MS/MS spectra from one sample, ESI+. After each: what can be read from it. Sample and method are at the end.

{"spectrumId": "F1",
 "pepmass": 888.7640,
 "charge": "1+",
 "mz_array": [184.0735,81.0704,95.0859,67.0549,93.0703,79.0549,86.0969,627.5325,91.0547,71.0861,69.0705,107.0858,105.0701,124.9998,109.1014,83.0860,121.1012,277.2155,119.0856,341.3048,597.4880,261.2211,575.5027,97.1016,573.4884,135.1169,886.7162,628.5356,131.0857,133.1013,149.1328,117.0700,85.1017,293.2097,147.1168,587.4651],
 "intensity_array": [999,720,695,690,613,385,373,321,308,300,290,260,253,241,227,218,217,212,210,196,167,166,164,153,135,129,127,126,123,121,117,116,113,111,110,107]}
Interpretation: Low-mass fragments fit 149.1328 C11H17+, 147.1168 C11H15+, 135.1169 C10H15+, 133.1013 C10H13+, 131.0857 C10H11+, 121.1012 C9H13+, 119.0856 C9H11+, 117.0700 C9H9+, 109.1014 C8H13+, 107.0858 C8H11+, 105.0701 C8H9+, 97.1016 C7H13+, 95.0859 C7H11+, 93.0703 C7H9+, 91.0547 C7H7+, 86.0969 C5H12N+, 85.1017 C6H13+, 83.0860 C6H11+, 81.0704 C6H9+, 79.0549 C6H7+, 71.0861 C5H11+, 69.0705 C5H9+, 67.0549 C5H7+. Often a marker: 91.0547 (benzyl or tropylium); isomers are possible. Elutes at 4.6 min.

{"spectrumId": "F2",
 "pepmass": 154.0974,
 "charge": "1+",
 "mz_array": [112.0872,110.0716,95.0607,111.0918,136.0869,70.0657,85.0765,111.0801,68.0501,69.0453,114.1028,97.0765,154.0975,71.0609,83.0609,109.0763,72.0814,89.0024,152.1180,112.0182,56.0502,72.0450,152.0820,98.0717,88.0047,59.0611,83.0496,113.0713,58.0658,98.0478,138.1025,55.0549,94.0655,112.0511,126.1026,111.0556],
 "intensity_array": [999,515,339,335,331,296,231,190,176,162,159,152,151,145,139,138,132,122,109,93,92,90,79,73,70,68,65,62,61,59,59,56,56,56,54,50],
 "ann": ["C5H10N3+ (C2H2O lost)","C5H8N3+ (C2H4O lost)","C5H7N2+ (C2H5NO lost)","C6H11N2+ (HNCO lost)","C7H10N3+ (H2O lost)","C4H8N+ (C3H4N2O lost)","C4H9N2+ (C3H3NO lost)","","C4H6N+ (C3H6N2O lost)","C3H5N2+ (C4H7NO lost)","","C5H9N2+ (C2H3NO lost)","C7H12N3O+ (precursor)","C3H7N2+ (C4H5NO lost)","C4H7N2+ (C3H5NO lost)","C6H9N2+ (CH3NO lost)","C4H10N+ (C3H2N2O lost)","","","","C3H6N+ (C4H6N2O lost)","C3H6NO+ (C4H6N2 lost)","","C4H8N3+ (C3H4O lost)","","C2H7N2+ (C5H5NO lost)","C5H7O+ (C2H5N3 lost)","C5H9N2O+ (C2H3N lost)","C3H8N+ (C4H4N2O lost)","","","C4H7+ (C3H5N3O lost)","C6H8N+ (CH4N2O lost)","C4H6N3O+ (C3H6 lost)","C6H12N3+ (CO lost)","C5H7N2O+ (C2H5N lost)"]}
Interpretation: [M+H]+ of C7H11N3O; best candidate, uncertain: N-Acetylhistamine, CC(=O)NCCc1c[nH]cn1. Estimated probability 0.59. Elutes at 4.6 min.
Possible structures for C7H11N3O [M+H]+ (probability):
  N-Acetylhistamine, CC(=O)NCCc1c[nH]cn1 (59%)
  none of these (41%)

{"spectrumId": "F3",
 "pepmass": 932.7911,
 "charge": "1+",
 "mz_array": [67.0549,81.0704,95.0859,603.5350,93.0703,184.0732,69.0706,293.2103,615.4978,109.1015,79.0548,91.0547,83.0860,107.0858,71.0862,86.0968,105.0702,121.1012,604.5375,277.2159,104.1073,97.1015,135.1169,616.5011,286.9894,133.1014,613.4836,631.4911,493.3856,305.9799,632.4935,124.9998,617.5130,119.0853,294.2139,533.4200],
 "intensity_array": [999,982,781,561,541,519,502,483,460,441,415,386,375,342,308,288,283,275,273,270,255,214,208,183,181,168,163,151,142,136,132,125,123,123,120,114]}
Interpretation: Low-mass fragments fit 135.1169 C10H15+, 133.1014 C10H13+, 121.1012 C9H13+, 119.0853 C9H11+, 109.1015 C8H13+, 107.0858 C8H11+, 105.0702 C8H9+, 104.1073 C5H14NO+, 97.1015 C7H13+, 95.0859 C7H11+, 93.0703 C7H9+, 91.0547 C7H7+, 86.0968 C5H12N+, 83.0860 C6H11+, 81.0704 C6H9+, 79.0548 C6H7+, 71.0862 C5H11+, 69.0706 C5H9+, 67.0549 C5H7+. Often a marker: 104.1073 (choline), 91.0547 (benzyl or tropylium); isomers are possible. Elutes at 4.5 min.

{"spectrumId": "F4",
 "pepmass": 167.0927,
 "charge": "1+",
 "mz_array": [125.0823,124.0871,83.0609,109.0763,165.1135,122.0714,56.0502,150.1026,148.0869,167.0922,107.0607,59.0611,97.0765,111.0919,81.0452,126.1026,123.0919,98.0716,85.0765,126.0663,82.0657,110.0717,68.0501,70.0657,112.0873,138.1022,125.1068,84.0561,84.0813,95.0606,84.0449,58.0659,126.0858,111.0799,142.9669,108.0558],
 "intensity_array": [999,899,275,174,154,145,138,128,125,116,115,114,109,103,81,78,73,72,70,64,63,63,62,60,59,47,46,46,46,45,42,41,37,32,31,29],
 "ann": ["C5H9N4+ (C2H2O lost)","C6H10N3+ (HNCO lost)","C4H7N2+ (C3H4N2O lost)","C6H9N2+ (CH2N2O lost)","","C6H8N3+ (CH3NO lost)","C3H6N+","","","C7H11N4O+ (precursor)","C6H7N2+ (CH4N2O lost)","C2H7N2+","C5H9N2+ (C2H2N2O lost)","C6H11N2+ (CN2O lost)","C4H5N2+ (C3H6N2O lost)","","","C4H8N3+ (C3H3NO lost)","C4H9N2+ (C3H2N2O lost)","C5H8N3O+ (C2H3N lost)","C5H8N+ (C2H3N3O lost)","C5H8N3+ (C2H3NO lost)","C4H6N+ (C3H5N3O lost)","C4H8N+ (C3H3N3O lost)","C5H10N3+ (C2HNO lost)","","","C3H6N3+ (C4H5NO lost)","C5H10N+ (C2HN3O lost)","C5H7N2+ (C2H4N2O lost)","C4H6NO+ (C3H5N3 lost)","C3H8N+","","","",""]}
Interpretation: Likely formula C7H10N4O ([M+H]+, ion C7H11N4O+). Estimated probability 0.90. Elutes at 4.6 min.
Possible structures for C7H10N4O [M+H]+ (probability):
  CC(=O)Nc1nc(C)nc(C)n1 (in silico) (6%)
  CC(=O)Nc1nnc(C)c(C)n1 (in silico) (5%)
  N-[6-(methylamino)pyrimidin-4-yl]acetamide, CNc1cc(NC(C)=O)ncn1 (4%)
  none of these (85%)

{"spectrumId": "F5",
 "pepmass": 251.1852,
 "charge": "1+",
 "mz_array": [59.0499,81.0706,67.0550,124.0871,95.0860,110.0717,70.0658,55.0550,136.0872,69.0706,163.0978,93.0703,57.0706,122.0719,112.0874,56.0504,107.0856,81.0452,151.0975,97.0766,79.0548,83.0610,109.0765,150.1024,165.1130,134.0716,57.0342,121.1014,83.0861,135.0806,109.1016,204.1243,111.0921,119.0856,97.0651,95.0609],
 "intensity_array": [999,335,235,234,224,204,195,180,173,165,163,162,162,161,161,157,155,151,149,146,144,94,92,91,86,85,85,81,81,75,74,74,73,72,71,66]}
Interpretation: Low-mass fragments fit 150.1024 C8H12N3+, 136.0872 C7H10N3+, 134.0716 C7H8N3+, 124.0871 C6H10N3+, 112.0874 C5H10N3+, 111.0921 C6H11N2+, 110.0717 C5H8N3+, 109.0765 C6H9N2+, 97.0766 C5H9N2+, 95.0609 C5H7N2+, 93.0703 C7H9+, 83.0861 C6H11+, 83.0610 C4H7N2+, 81.0706 C6H9+, 81.0452 C4H5N2+, 79.0548 C6H7+, 70.0658 C4H8N+, 69.0706 C5H9+, 67.0550 C5H7+, 59.0499 C3H7O+, 57.0706 C4H9+, 56.0504 C3H6N+, 55.0550 C4H7+. Often a marker: 110.0717 (histidine immonium), 70.0658 (proline immonium); isomers are possible. Candidate ion formulas, none certain: C13H23N4O+ 0.22. Elutes at 4.6 min.

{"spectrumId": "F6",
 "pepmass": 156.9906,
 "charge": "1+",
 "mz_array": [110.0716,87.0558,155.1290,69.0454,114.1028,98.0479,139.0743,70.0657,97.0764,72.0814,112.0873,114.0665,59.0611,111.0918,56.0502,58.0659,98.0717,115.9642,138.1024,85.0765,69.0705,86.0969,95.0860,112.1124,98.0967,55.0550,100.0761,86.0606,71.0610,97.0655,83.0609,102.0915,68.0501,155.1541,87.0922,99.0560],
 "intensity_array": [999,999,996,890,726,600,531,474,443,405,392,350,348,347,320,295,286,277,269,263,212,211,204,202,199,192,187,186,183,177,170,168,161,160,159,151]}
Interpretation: Unknown. Elutes at 4.6 min.

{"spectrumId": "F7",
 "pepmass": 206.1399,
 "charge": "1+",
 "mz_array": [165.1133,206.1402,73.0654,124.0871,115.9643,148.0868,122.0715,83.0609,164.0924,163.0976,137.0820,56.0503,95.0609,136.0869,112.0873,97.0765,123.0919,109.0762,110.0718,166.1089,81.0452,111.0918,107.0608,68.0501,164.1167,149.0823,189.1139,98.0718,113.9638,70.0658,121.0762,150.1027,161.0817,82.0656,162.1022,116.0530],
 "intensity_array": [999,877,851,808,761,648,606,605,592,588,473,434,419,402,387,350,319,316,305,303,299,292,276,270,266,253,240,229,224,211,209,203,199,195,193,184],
 "ann": ["C8H13N4+ (C2H3N lost)","C10H16N5+ (precursor)","","C6H10N3+ (C4H6N2 lost)","","C8H10N3+ (C2H6N2 lost)","C6H8N3+ (C4H8N2 lost)","C4H7N2+","","C8H11N4+ (C2H5N lost)","C6H9N4+ (C4H7N lost)","C3H6N+","C5H7N2+","C7H10N3+ (C3H6N2 lost)","C5H10N3+ (C5H6N2 lost)","C5H9N2+","C7H11N2+ (C3H5N3 lost)","C6H9N2+ (C4H7N3 lost)","C5H8N3+ (C5H8N2 lost)","C7H12N5+ (C3H4 lost)","C4H5N2+","C6H11N2+ (C4H5N3 lost)","C6H7N2+ (C4H9N3 lost)","C4H6N+","","C7H9N4+ (C3H7N lost)","C10H13N4+ (NH3 lost)","C4H8N3+","","C4H8N+","C7H9N2+ (C3H7N3 lost)","C8H12N3+ (C2H4N2 lost)","C8H9N4+ (C2H7N lost)","C5H8N+","C9H12N3+ (CH4N2 lost)",""]}
Interpretation: Ion formula C10H16N5+; adduct and structure open. A better scan would help confirm this. Estimated probability 0.92. Elutes at 4.5 min.

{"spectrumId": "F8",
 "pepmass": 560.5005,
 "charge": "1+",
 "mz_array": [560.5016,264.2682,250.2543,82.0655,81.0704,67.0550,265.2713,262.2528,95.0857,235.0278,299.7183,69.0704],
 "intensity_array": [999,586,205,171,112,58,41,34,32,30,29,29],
 "ann": ["C34H67NNaO3+ (precursor)","C16H35NNa+","C17H32N+","C5H8N+","C6H9+","C5H7+","","C18H32N+","C7H11+","","","C5H9+"]}
Interpretation: Probably Cer 34:1;O2, C34H67NO3, as [M+Na]+. This ion alone may not settle the call. Estimated probability 0.71. Elutes at 4.4 min.

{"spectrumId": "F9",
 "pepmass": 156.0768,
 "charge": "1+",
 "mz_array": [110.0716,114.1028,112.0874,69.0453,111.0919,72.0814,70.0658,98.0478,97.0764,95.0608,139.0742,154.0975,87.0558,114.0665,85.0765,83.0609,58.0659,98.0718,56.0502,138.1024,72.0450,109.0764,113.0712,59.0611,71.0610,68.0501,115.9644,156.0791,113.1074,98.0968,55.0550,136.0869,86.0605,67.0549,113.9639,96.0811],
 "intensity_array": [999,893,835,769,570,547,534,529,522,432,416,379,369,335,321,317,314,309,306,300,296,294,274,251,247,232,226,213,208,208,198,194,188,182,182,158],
 "ann": ["C5H8N3+ (CH2O2 lost)","","C5H10N3+ (CO2 lost)","C3H5N2+ (C3H5NO2 lost)","","C4H10N+ (C2N2O2 lost)","C4H8N+ (C2H2N2O2 lost)","","C5H9N2+ (CHNO2 lost)","C5H7N2+ (CH3NO2 lost)","C6H9N3O+•","","C3H7N2O+ (C3H3NO lost)","C4H8N3O+ (C2H2O lost)","C4H9N2+ (C2HNO2 lost)","C4H7N2+ (C2H3NO2 lost)","C3H8N+ (C3H2N2O2 lost)","C4H8N3+ (C2H2O2 lost)","C3H6N+","","C3H6NO+ (C3H4N2O lost)","","C5H9N2O+ (HNCO lost)","C2H7N2+ (C4H3NO2 lost)","C3H7N2+ (C3H3NO2 lost)","C4H6N+ (C2H4N2O2 lost)","","","","","C4H7+","","C4H8NO+ (C2H2N2O lost)","C5H7+ (CH3N3O2 lost)","",""]}
Interpretation: [M+H]+ of C6H9N3O2; best candidate, uncertain: histidine, NC(Cc1c[nH]cn1)C(=O)O. Estimated probability 0.59. Elutes at 4.6 min.
Possible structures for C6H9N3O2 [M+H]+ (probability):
  histidine, NC(Cc1c[nH]cn1)C(=O)O (59%)
  none of these (41%)

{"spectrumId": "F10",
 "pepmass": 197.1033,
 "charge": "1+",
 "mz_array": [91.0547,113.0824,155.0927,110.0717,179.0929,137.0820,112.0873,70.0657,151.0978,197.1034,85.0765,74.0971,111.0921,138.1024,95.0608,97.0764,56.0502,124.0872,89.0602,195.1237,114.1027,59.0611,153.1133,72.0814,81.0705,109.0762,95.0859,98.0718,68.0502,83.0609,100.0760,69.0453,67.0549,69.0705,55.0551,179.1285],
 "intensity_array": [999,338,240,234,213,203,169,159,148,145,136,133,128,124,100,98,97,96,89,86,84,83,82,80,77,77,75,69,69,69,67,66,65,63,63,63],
 "ann": ["","C4H9N4+ (C4H4O2 lost)","C6H11N4O+ (C2H2O lost)","C5H8N3+ (C3H5NO2 lost)","C8H11N4O+ (H2O lost)","C6H9N4+ (C2H4O2 lost)","C5H10N3+ (C3H3NO2 lost)","C4H8N+","C7H11N4+ (CH2O2 lost)","C8H13N4O2+ (precursor)","C4H9N2+","","C6H11N2+ (C2H2N2O2 lost)","C7H12N3+ (CHNO2 lost)","C5H7N2+","C5H9N2+","C3H6N+","C6H10N3+ (C2H3NO2 lost)","","","C5H12N3+ (C3HNO2 lost)","C2H7N2+","C7H13N4+ (CO2 lost)","C4H10N+","C6H9+","C6H9N2+ (C2H4N2O2 lost)","","C4H8N3+ (C4H5NO2 lost)","C4H6N+","C4H7N2+","C5H10NO+ (C3H3N3O lost)","C3H5N2+","C5H7+","C5H9+","C4H7+",""]}
Interpretation: Likely formula C8H12N4O2 ([M+H]+, ion C8H13N4O2+). A better scan would help confirm this. Estimated probability 0.84. Elutes at 4.5 min.

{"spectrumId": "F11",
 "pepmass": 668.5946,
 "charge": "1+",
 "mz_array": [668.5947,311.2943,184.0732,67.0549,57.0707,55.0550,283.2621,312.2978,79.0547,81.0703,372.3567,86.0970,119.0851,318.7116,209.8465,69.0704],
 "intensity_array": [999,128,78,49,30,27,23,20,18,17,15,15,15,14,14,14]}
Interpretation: Low-mass fragments fit 86.0970 C5H12N+, 81.0703 C6H9+, 79.0547 C6H7+, 69.0704 C5H9+, 67.0549 C5H7+, 57.0707 C4H9+, 55.0550 C4H7+. Elutes at 4.5 min.

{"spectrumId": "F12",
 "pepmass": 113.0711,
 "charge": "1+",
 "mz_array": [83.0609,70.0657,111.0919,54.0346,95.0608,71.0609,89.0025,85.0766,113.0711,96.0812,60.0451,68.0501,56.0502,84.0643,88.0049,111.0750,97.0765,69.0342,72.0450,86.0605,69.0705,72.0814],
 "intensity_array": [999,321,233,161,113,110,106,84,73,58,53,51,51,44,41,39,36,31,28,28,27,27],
 "ann": ["C4H7N2+ (CH2O lost)","C4H8N+ (HNCO lost)","","C3H4N+ (C2H5NO lost)","C5H7N2+ (H2O lost)","C3H7N2+ (C2H2O lost)","","C4H9N2+ (CO lost)","C5H9N2O+ (precursor)","","C2H6NO+ (C3H3N lost)","C4H6N+ (CH3NO lost)","C3H6N+ (C2H3NO lost)","","","","","","","","",""]}
Interpretation: Likely formula C5H8N2O ([M+H]+, ion C5H9N2O+). Estimated probability 0.74. Elutes at 4.4 min.
Possible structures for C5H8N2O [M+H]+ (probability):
  2H-pyrimidin-1-ylmethanol, OCN1C=CC=NC1 (5%)
  3-(2-oxoethylamino)propanenitrile, N#CCCNCC=O (5%)
  none of these (90%)

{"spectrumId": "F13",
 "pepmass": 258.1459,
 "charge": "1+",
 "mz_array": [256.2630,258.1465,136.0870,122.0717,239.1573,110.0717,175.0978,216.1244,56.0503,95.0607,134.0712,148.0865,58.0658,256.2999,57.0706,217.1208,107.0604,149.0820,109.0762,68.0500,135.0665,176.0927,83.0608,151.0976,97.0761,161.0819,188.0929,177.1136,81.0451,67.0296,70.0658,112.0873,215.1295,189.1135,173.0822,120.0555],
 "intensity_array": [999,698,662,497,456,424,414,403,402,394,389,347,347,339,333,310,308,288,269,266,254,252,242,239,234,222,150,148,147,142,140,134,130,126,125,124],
 "ann": ["","C12H16N7+ (precursor)","C7H10N3+","C6H8N3+","","C5H8N3+","C9H11N4+ (C3H5N3 lost)","C11H14N5+ (CH2N2 lost)","C3H6N+","C5H7N2+","C7H8N3+","C8H10N3+","C3H8N+","","C4H9+","C10H13N6+ (C2H3N lost)","C6H7N2+","C7H9N4+","C6H9N2+","C4H6N+","C6H7N4+","C8H10N5+ (C4H6N2 lost)","C4H7N2+","C7H11N4+","C5H9N2+","C8H9N4+ (C4H7N3 lost)","C9H10N5+ (C3H6N2 lost)","","C4H5N2+","C3H3N2+","C4H8N+","C5H10N3+","","C10H13N4+ (C2H3N3 lost)","C9H9N4+ (C3H7N3 lost)","C6H6N3+"]}
Interpretation: Best ion formula, uncertain: C12H16N7+. This ion alone may not settle the call. Estimated probability 0.69. Elutes at 4.4 min.

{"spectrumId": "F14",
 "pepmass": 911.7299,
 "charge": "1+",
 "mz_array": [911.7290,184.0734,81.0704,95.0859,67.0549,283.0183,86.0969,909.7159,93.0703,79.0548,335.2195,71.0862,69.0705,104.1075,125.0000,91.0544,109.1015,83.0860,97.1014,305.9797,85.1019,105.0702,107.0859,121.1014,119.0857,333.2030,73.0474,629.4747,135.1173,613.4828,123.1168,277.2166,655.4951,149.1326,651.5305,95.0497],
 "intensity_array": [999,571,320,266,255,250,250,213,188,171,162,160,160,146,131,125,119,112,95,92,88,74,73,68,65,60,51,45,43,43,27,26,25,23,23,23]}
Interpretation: Low-mass fragments fit 135.1173 C10H15+, 121.1014 C9H13+, 119.0857 C9H11+, 109.1015 C8H13+, 107.0859 C8H11+, 105.0702 C8H9+, 104.1075 C5H14NO+, 97.1014 C7H13+, 95.0859 C7H11+, 93.0703 C7H9+, 91.0544 C7H7+, 86.0969 C5H12N+, 85.1019 C6H13+, 83.0860 C6H11+, 81.0704 C6H9+, 79.0548 C6H7+, 71.0862 C5H11+, 69.0705 C5H9+, 67.0549 C5H7+. Often a marker: 104.1075 (choline), 91.0544 (benzyl or tropylium); isomers are possible. Elutes at 4.4 min.

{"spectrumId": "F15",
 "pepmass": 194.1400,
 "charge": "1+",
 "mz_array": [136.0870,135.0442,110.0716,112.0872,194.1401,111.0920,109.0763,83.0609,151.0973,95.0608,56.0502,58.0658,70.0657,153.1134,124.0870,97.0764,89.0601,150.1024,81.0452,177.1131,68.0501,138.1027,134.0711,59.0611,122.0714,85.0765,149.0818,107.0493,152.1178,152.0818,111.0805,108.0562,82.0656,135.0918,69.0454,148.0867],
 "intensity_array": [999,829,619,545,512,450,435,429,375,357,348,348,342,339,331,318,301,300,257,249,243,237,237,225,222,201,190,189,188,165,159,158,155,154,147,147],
 "ann": ["C7H10N3+ (C2H6N2 lost)","","C5H8N3+ (C4H8N2 lost)","C5H10N3+ (C4H6N2 lost)","C9H16N5+ (precursor)","C6H11N2+ (C3H5N3 lost)","C6H9N2+ (C3H7N3 lost)","C4H7N2+","","C5H7N2+ (C4H9N3 lost)","C3H6N+","C3H8N+","C4H8N+","C7H13N4+ (C2H3N lost)","C6H10N3+ (C3H6N2 lost)","C5H9N2+ (C4H7N3 lost)","","C8H12N3+ (CH4N2 lost)","C4H5N2+","","C4H6N+","C7H12N3+ (C2H4N2 lost)","C7H8N3+ (C2H8N2 lost)","C2H7N2+","C6H8N3+ (C3H8N2 lost)","C4H9N2+","C7H9N4+ (C2H7N lost)","","C8H14N3+ (CH2N2 lost)","","","C5H6N3+ (C4H10N2 lost)","C5H8N+","C8H11N2+ (CH5N3 lost)","C3H5N2+","C8H10N3+ (CH6N2 lost)"]}
Interpretation: Best ion formula, uncertain: C9H16N5+. Estimated probability 0.57. Elutes at 4.6 min.

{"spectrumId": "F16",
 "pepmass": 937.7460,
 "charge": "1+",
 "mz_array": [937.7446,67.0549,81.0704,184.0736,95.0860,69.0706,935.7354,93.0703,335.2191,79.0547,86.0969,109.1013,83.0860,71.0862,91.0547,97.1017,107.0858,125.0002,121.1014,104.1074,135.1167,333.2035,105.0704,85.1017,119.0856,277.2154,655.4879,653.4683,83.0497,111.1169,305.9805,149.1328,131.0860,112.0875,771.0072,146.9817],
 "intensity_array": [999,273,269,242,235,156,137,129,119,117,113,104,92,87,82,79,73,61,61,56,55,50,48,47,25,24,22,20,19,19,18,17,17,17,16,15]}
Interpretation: Low-mass fragments fit 149.1328 C11H17+, 135.1167 C10H15+, 131.0860 C10H11+, 121.1014 C9H13+, 119.0856 C9H11+, 112.0875 C5H10N3+, 111.1169 C8H15+, 109.1013 C8H13+, 107.0858 C8H11+, 105.0704 C8H9+, 104.1074 C5H14NO+, 97.1017 C7H13+, 95.0860 C7H11+, 93.0703 C7H9+, 91.0547 C7H7+, 86.0969 C5H12N+, 85.1017 C6H13+, 83.0860 C6H11+, 83.0497 C5H7O+, 81.0704 C6H9+, 79.0547 C6H7+, 71.0862 C5H11+, 69.0706 C5H9+, 67.0549 C5H7+. Often a marker: 104.1074 (choline), 91.0547 (benzyl or tropylium); isomers are possible. Elutes at 4.6 min.

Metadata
Species: Mus musculus
Acquired on: Q Exactive
Study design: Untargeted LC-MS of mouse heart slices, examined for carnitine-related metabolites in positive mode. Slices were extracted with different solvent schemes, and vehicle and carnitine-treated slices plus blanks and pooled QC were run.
Extract: methanol-water (1:1)
Method: C8 column, positive mode, Q Exactive
Latitude and longitude as deposited: 35.19 N, 97.44 W
Material: heart slices
Project: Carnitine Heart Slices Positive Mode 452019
